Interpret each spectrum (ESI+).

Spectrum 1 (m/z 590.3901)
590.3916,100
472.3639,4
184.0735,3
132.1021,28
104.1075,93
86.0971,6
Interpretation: By mass alone: 132.1021 C6H14NO2+, 104.1075 C5H14NO+, 86.0971 C5H12N+. Candidate ion formulas, none certain: C30H56NO10+, score 0.80. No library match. Retention 10.3 min.

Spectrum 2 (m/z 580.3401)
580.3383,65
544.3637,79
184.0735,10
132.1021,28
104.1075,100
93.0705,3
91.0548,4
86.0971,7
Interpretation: Neutral losses: HCl to 544.3637. By mass alone: 132.1021 C6H14NO2+, 104.1075 C5H14NO+, 86.0971 C5H12N+. No formula scored well. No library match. Retention 10.3 min.

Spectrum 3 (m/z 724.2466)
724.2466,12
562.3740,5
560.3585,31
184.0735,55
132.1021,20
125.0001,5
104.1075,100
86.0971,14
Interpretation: By mass alone: 132.1021 C6H14NO2+, 104.1075 C5H14NO+, 86.0971 C5H12N+. No formula scored well. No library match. Retention 10.2 min.

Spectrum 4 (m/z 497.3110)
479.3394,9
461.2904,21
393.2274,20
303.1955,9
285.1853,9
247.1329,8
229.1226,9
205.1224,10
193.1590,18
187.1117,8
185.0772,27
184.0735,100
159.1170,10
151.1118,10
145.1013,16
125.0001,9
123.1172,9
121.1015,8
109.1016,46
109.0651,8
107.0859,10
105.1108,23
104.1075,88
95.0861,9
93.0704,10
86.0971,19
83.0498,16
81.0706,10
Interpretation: Neutral losses: 2 H2O to 461.2904. By mass alone: 159.1170 C12H15+, 145.1013 C11H13+, 123.1172 C9H15+, 121.1015 C9H13+, 109.1016 C8H13+, 109.0651 C7H9O+, 107.0859 C8H11+, 104.1075 C5H14NO+, 95.0861 C7H11+, 93.0704 C7H9+, 86.0971 C5H12N+, 83.0498 C5H7O+, 81.0706 C6H9+. No formula scored well. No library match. Retention 10.3 min.

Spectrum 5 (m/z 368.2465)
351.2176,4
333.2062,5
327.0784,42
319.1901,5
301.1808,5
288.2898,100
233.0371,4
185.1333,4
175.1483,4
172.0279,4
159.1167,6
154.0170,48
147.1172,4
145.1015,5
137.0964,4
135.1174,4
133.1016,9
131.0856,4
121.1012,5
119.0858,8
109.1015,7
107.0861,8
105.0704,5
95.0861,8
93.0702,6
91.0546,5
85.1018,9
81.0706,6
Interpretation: Neutral losses: SO3 to 288.2898. By mass alone: 133.1016 C10H13+, 121.1012 C9H13+, 119.0858 C9H11+, 109.1015 C8H13+, 107.0861 C8H11+, 105.0704 C8H9+, 95.0861 C7H11+, 93.0702 C7H9+, 91.0546 C7H7+, 85.1018 C6H13+, 81.0706 C6H9+. No formula scored well. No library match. Retention 10.2 min.

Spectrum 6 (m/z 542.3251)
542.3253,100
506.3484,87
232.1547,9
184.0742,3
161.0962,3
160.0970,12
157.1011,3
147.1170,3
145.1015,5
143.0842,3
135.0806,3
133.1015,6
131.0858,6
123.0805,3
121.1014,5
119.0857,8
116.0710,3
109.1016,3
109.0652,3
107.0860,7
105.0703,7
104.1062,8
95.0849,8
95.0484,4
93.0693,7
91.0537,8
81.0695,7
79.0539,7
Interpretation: By mass alone: 160.0970 C7H14NO3+, 145.1015 C11H13+, 133.1015 C10H13+, 131.0858 C10H11+, 121.1014 C9H13+, 119.0857 C9H11+, 107.0860 C8H11+, 105.0703 C8H9+. No formula scored well. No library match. Retention 10.3 min.

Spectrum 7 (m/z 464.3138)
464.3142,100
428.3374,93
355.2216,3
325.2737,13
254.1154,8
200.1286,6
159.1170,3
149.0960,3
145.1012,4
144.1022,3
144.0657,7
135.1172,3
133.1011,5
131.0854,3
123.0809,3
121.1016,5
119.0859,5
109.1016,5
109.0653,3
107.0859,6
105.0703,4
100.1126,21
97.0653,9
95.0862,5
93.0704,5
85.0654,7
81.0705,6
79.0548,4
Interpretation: Neutral losses: HCl to 428.3374. By mass alone: 144.0657 C6H10NO3+, 121.1016 C9H13+, 109.1016 C8H13+, 107.0859 C8H11+, 100.1126 C6H14N+, 97.0653 C6H9O+, 95.0862 C7H11+, 93.0704 C7H9+, 85.0654 C5H9O+, 81.0705 C6H9+. No formula scored well. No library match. Retention 10.4 min.

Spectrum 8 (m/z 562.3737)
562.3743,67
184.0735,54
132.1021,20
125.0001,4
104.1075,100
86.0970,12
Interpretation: Candidate ion formulas, none certain: C32H52NO7+, score 0.82. If C32H52NO7+: peaks explained: 132.1021 C6H14NO2+, 104.1075 C5H14NO+, 86.0970 C5H12N+. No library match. Retention 10.1 min.

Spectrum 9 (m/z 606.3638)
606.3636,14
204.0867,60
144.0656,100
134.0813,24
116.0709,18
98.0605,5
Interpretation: By mass alone: 144.0656 C6H10NO3+, 134.0813 C5H12NO3+, 116.0709 C5H10NO2+. Candidate ion formulas, none certain: C33H52NO9+, score 0.81. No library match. Retention 10.1 min.

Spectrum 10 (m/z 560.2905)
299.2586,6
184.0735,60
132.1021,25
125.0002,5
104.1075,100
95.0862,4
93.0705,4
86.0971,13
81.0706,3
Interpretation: By mass alone: 132.1021 C6H14NO2+, 104.1075 C5H14NO+, 86.0971 C5H12N+. Candidate ion formulas, none certain: C27H48NO7P2+, score 0.31. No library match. Retention 10.1 min.

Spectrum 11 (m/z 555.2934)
519.3506,8
313.2740,71 C19H37O3+
239.2364,8
185.1329,5 C14H17+
159.1170,6 C12H15+
157.1013,6 C12H13+
155.0105,100 C3H8O5P+
149.0965,5 C10H13O+
145.1019,7 C11H13+
133.1013,7 C10H13+
123.1173,5 C9H15+
121.1017,7 C9H13+
121.0652,5 C8H9O+
119.0861,8 C9H11+
109.1016,18 C8H13+
109.0290,5 C6H5O2+
107.0861,12 C8H11+
105.0703,6 C8H9+
104.1075,11
98.9847,35 H4O4P+
97.1015,7 C7H13+
95.0861,25 C7H11+
95.0497,5 C6H7O+
93.0705,8 C7H9+
85.1019,7 C6H13+
83.0862,10 C6H11+
81.0706,19 C6H9+
79.0550,5 C6H7+
Interpretation: Probably LPI 16:0, C25H49O12P, as [M+H-H2O]+. Estimated probability 0.77. Retention 10.2 min.

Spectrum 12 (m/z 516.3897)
516.3919,90 C28H54NO7+ precursor
478.3533,11
169.1224,16 C10H17O2+
159.1168,8 C12H15+
151.1117,7 C10H15O+
145.1014,8 C11H13+
143.0705,11 C7H11O3+
135.1171,6 C10H15+
133.1014,17 C10H13+
132.1021,20 C6H14NO2+
131.0860,6 C10H11+
127.0757,9 C7H11O2+
125.0963,7 C8H13O+
125.0600,9 C7H9O2+
121.1013,7 C9H13+
119.0859,8 C9H11+
109.1016,7 C8H13+
109.0654,6 C7H9O+
107.0860,11 C8H11+
105.0704,9 C8H9+
104.1075,100 C5H14NO+
97.0656,6 C6H9O+
95.0862,10 C7H11+
93.0705,12 C7H9+
91.0548,6 C7H7+
85.0655,10 C5H9O+
81.0705,14 C6H9+
79.0550,6 C6H7+
Interpretation: Tentatively LDGCC 18:1, CCCCCCCCC=CCCCCCCCC(=O)OCC(O)COC(OCC[N+](C)(C)C)C(=O)[O-] or a related isomer (C28H53NO7, [M+H]+). This scan alone may not settle the call. Estimated probability 0.51. Retention 10.3 min.
Chance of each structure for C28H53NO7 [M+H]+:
  0.51 LDGCC 18:1, CCCCCCCCC=CCCCCCCCC(=O)OCC(O)COC(OCC[N+](C)(C)C)C(=O)[O-]
  0.49 not listed

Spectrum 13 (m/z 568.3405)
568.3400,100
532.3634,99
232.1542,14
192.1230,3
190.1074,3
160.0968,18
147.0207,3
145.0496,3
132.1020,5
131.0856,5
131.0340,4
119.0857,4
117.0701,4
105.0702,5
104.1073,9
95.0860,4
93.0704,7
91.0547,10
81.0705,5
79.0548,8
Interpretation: Ion formula probably C30H51NO7P+. This scan alone may not settle the call. Retention 10.4 min.

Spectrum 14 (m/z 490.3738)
490.3742,100 C26H52NO7+ precursor
192.1232,4 C8H18NO4+
178.1075,5 C7H16NO4+
132.1021,15 C6H14NO2+
104.1075,67 C5H14NO+
95.0861,2
86.0970,3
Interpretation: [M+H]+ of C26H51NO7; probably LDGCC 16:0, CCCCCCCCCCCCCCCC(=O)OCC(O)COC(OCC[N+](C)(C)C)C(=O)[O-] or a near isomer. Estimated probability 0.82. Retention 10.2 min.
Chance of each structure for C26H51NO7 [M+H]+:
  0.82 LDGCC 16:0, CCCCCCCCCCCCCCCC(=O)OCC(O)COC(OCC[N+](C)(C)C)C(=O)[O-]
  0.18 not listed

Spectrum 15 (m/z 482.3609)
482.3608,17 C24H53NO6P+ precursor
184.0735,14 C5H15NO4P+
125.0001,7 C2H6O4P+
104.1075,100 C5H14NO+
86.0970,11 C5H12N+
Interpretation: Probably LPC O-16:0, C24H52NO6P, as [M+H]+. Estimated probability 0.84. Retention 10.4 min.

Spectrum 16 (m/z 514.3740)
514.3748,78 C28H52NO7+ precursor
476.3374,4
155.0105,4
132.1021,20 C6H14NO2+
104.1075,100 C5H14NO+
86.0971,4
Interpretation: Tentatively LDGCC 18:2, CCCCCC=CCC=CCCCCCCCC(=O)OCC(O)COC(OCC[N+](C)(C)C)C(=O)[O-] or a related isomer (C28H51NO7, [M+H]+). Class: Fatty Acyls. Estimated probability 0.53. Retention 10.1 min.
Chance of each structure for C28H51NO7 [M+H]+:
  0.53 LDGCC 18:2, CCCCCC=CCC=CCCCCCCCC(=O)OCC(O)COC(OCC[N+](C)(C)C)C(=O)[O-]
  0.47 not listed

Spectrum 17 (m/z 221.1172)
221.1170,64 C13H17O3+ precursor
203.1065,19 C13H15O2+ (H2O lost)
193.1223,4
179.1065,67 C11H15O2+ (C2H2O lost)
175.1117,22 C12H15O+ (CH2O2 lost)
165.0545,81 C9H9O3+ (C4H8 lost)
161.0960,100 C11H13O+ (C2H4O2 lost)
137.0597,16 C8H9O2+ (C5H8O lost)
133.1012,4 C10H13+ (C3H4O3 lost)
Interpretation: Ion C13H17O3+, likely [M+H]+ of C13H16O3; structure open. Estimated probability 0.82. Retention 10.3 min.
Chance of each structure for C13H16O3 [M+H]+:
  0.29 CC(=O)C=CC12OC1(C)C=CC(=O)C2(C)C
  0.05 7-tert-butyl-1-oxaspiro[4.5]deca-6,9-diene-2,8-dione, CC(C)(C)C1=CC2(C=CC1=O)CCC(=O)O2
  0.66 not listed

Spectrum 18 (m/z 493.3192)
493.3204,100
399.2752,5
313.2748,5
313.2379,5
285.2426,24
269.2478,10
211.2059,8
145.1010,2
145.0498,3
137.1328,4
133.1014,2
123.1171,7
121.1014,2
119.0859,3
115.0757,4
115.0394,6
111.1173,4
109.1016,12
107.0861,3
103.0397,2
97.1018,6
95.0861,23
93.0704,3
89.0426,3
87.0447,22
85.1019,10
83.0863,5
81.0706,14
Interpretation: Candidate ion formulas, none certain: C25H49O7S+, score 0.82. The first would be C25H48O7S as [M+H]+. If C25H49O7S+: peaks explained: 399.2752 C22H39O6+, 313.2748 C19H37O3+, 313.2379 C18H33O4+, 285.2426 C17H33O3+, 269.2478 C17H33O2+, 211.2059 C14H27O+, 145.1010 C11H13+, 145.0498 C6H9O4+, 137.1328 C10H17+, 133.1014 C10H13+, 123.1171 C9H15+, 121.1014 C9H13+, 119.0859 C9H11+, 115.0757 C6H11O2+, 115.0394 C5H7O3+, 111.1173 C8H15+, 109.1016 C8H13+, 107.0861 C8H11+, 103.0397 C4H7O3+, 97.1018 C7H13+, 95.0861 C7H11+, 93.0704 C7H9+, 89.0426 C4H9S+, 87.0447 C4H7O2+, 85.1019 C6H13+, 83.0863 C6H11+, 81.0706 C6H9+. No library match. Retention 10.1 min.

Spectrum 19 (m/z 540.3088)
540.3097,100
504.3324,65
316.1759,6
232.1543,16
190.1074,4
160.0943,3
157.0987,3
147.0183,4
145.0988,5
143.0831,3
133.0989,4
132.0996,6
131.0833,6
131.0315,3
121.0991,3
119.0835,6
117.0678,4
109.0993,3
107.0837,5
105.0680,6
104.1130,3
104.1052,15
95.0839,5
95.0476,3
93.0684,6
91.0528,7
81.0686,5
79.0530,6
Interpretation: Ion formula probably C28H47NO7P+. This scan alone may not settle the call. Retention 10.2 min.

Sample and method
Source given for the study: environmental samples
Mass spectrometer: Q Exactive
Preparation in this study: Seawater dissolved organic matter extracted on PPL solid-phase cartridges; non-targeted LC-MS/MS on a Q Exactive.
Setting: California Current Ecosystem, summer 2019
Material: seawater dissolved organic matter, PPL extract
Extract: PPL solid-phase extraction
Data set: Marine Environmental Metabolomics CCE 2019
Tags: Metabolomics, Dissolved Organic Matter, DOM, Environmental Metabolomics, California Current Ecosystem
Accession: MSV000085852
